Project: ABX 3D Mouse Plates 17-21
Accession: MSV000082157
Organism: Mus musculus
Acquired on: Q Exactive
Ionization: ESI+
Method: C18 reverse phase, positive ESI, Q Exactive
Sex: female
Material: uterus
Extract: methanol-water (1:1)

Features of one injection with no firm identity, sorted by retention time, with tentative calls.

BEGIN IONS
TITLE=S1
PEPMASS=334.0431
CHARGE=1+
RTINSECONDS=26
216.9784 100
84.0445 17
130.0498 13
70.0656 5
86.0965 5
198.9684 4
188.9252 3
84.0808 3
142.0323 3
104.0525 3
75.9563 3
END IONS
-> No annotation.

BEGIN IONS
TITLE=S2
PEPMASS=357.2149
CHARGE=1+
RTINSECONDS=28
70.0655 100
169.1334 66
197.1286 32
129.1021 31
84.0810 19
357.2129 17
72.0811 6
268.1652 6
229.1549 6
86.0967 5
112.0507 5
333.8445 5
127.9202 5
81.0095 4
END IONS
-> No confident match or formula.

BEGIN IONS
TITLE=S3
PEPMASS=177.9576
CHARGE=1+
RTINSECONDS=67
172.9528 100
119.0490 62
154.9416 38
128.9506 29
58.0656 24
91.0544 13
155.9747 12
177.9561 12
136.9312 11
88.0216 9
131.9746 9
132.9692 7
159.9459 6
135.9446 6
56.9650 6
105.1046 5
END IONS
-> Likely inorganic or metal-containing ion.

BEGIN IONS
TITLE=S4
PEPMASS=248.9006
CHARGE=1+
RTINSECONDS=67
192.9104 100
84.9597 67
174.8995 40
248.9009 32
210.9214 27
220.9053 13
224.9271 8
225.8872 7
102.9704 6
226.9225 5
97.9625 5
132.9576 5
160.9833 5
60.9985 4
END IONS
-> Likely inorganic or metal-containing ion.

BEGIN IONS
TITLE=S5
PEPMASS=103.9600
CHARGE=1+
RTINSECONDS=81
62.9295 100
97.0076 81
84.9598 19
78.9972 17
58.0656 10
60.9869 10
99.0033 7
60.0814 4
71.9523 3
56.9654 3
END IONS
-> Likely inorganic or metal-containing ion.

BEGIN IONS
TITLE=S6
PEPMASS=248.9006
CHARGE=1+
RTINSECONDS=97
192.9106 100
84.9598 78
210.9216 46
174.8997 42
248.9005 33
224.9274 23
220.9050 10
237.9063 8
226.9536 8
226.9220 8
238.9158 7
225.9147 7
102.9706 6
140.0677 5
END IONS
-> Likely inorganic or metal-containing ion.

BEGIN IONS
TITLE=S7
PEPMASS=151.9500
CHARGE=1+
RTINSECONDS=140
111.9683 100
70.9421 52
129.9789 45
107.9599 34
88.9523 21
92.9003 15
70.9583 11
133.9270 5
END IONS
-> Likely inorganic or metal-containing ion.

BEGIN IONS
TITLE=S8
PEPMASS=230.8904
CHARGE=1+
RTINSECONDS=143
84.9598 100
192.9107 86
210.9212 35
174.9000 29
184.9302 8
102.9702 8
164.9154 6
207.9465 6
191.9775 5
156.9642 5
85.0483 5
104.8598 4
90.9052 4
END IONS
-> Likely inorganic or metal-containing ion.

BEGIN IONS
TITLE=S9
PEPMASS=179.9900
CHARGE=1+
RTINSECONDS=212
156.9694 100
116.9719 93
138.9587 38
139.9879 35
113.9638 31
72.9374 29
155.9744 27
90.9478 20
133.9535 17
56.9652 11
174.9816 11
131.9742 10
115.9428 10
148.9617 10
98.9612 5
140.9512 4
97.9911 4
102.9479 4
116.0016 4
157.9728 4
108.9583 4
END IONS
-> Likely inorganic or metal-containing ion.

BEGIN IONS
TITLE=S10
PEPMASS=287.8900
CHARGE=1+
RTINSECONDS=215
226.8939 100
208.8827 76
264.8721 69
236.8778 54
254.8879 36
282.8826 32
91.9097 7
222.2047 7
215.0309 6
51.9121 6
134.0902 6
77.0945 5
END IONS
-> Likely inorganic or metal-containing ion.

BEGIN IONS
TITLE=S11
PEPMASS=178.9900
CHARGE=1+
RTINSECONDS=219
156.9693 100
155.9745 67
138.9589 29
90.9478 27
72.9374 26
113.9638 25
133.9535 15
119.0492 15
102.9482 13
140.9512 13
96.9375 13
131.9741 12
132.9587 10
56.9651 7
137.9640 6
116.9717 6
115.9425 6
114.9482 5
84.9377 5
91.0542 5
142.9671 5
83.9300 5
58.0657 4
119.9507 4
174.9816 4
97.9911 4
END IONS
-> Likely inorganic or metal-containing ion.

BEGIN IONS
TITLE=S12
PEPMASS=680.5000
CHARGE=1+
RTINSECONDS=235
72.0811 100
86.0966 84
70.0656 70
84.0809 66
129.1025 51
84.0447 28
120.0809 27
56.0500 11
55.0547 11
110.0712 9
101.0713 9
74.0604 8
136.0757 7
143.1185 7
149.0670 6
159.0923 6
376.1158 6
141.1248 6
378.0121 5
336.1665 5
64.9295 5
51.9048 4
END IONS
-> Candidate ion formulas, none certain: C41H66N3O5+ (score 0.17, explains 89%).

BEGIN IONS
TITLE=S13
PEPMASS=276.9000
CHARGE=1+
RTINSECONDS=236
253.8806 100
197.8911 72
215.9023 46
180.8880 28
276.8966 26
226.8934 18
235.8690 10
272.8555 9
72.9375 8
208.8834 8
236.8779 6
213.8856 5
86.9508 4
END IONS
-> Likely inorganic or metal-containing ion.

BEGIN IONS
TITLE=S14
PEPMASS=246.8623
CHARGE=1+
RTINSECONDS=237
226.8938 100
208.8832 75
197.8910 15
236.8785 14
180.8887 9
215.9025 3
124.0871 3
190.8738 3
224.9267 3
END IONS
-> Likely inorganic or metal-containing ion.

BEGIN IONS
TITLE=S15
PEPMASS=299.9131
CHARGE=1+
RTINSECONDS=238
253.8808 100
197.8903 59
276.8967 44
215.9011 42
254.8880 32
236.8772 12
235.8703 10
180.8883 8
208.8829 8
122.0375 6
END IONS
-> Likely inorganic or metal-containing ion.

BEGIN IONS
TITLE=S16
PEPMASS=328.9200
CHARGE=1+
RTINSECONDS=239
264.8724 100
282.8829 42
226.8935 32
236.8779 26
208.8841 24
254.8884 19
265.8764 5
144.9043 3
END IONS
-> Likely inorganic or metal-containing ion.

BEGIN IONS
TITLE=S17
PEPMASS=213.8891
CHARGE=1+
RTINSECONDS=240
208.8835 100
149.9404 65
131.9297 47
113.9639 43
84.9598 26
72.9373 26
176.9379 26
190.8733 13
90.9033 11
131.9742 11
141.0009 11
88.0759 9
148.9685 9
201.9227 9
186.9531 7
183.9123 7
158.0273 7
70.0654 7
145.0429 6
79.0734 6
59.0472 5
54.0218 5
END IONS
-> Likely inorganic or metal-containing ion.

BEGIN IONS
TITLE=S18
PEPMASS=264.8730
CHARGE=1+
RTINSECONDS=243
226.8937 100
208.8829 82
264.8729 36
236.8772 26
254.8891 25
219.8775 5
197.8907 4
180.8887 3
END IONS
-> Likely inorganic or metal-containing ion.

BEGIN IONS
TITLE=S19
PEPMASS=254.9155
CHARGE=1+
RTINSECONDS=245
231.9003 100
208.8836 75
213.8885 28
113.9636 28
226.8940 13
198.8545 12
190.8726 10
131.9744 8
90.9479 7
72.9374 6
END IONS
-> Likely inorganic or metal-containing ion.
